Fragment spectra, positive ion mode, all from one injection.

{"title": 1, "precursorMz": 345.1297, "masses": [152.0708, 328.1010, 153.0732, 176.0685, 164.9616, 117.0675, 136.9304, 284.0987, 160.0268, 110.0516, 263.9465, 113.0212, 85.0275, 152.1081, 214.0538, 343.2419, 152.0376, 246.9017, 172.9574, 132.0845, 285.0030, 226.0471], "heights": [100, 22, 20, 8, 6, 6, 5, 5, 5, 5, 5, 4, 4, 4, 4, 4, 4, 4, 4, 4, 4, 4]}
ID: [M+NH4]+ of C14H17NO8; a weak lead is Acetaminophen glucuronide, CC(=O)Nc1ccc(OC2OC(C(=O)O)C(O)C(O)C2O)cc1 or something close to it. Class: Organooxygen compounds. RT 76 s.
Peak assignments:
- 85.0275 = C4H5O2+
- 152.0708 = C8H10NO2+
- 328.1010 = C14H18NO8+ loss of NH3
Chance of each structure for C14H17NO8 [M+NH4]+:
- Acetaminophen glucuronide, CC(=O)Nc1ccc(OC2OC(C(=O)O)C(O)C(O)C2O)cc1 58%
- something else 42%

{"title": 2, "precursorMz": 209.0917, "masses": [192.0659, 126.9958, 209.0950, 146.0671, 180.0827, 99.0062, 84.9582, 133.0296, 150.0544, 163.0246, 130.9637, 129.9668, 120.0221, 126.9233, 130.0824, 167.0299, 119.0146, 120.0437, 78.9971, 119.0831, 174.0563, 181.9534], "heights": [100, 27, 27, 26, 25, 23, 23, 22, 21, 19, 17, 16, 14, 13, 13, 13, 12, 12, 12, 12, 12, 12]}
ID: Best ion formula, uncertain: C10H13N2O3+. Much of the strong signal is not assigned to this ion. RT 39 s.

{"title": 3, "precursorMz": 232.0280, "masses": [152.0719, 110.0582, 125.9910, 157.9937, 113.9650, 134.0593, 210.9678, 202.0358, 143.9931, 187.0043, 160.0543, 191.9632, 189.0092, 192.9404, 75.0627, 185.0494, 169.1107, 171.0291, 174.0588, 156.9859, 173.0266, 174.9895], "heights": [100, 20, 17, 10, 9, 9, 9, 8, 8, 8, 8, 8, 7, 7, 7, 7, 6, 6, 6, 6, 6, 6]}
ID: The ion is C8H10NO5S+. A better scan would help confirm this. RT 79 s.

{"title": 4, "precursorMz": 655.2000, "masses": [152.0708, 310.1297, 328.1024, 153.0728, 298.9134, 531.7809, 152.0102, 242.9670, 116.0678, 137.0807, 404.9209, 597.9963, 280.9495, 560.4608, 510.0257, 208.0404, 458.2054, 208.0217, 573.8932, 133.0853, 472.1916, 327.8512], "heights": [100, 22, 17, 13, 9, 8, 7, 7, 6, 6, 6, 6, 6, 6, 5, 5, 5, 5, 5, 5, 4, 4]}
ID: Best ion formula, uncertain: C28H35N2O16+. This ion alone may not settle the call. RT 79 s.
Peak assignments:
- 133.0853 = C6H13O3+
- 137.0807 = C5H13O4+
- 152.0708 = C8H10NO2+
- 310.1297 = C18H18N2O3+•
- 328.1024 = C14H18NO8+

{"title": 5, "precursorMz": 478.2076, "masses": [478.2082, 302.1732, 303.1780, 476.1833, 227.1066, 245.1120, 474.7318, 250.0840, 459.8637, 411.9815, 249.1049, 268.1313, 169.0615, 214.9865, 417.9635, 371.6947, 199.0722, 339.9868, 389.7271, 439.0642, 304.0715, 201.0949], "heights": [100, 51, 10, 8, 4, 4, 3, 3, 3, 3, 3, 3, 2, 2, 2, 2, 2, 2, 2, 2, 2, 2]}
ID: Best ion formula, uncertain: C24H32NO9+. RT 102 s.
Peak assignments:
- 227.1066 = C15H15O2+
- 268.1313 = C17H18NO2+
- 302.1732 = C18H24NO3+
- 478.2082 = C24H32NO9+ precursor
Chance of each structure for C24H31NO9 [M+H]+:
- COc1ccc2c3c1OC1C(OC4OC(C(=O)O)C(O)C(O)C4O)CCC4C(C2)N(C)CCC341 15%
- something else 85%

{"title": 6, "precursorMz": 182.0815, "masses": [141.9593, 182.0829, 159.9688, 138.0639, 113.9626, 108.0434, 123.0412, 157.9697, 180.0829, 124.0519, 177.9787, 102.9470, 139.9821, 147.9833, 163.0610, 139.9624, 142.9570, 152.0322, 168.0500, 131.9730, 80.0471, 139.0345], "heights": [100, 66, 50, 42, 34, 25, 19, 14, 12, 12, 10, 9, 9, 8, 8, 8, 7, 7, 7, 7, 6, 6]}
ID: Best ion formula, uncertain: C9H12NO3+. Much of the strong signal is not assigned to this ion. RT 95 s.

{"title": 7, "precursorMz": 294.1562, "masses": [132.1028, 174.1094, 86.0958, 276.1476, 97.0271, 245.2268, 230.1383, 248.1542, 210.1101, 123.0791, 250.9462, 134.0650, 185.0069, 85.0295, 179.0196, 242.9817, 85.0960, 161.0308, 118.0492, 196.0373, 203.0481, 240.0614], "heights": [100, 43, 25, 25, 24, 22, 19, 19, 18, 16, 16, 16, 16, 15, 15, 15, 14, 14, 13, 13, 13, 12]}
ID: The ion is C12H24NO7+. A better scan would help confirm this. RT 68 s.

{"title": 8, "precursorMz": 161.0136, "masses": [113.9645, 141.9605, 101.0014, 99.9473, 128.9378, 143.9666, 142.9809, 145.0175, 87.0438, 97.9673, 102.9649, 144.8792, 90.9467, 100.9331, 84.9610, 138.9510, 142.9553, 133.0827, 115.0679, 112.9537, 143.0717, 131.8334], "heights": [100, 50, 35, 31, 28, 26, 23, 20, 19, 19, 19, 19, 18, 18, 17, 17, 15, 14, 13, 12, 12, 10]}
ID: Reads as inorganic or metal-containing ion. RT 55 s.

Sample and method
Source: Homo sapiens
Instrument: maXis 4G
Preparation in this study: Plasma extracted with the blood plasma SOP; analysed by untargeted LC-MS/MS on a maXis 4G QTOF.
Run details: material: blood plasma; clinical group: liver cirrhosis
Data set: Nobel twin study blood plasma
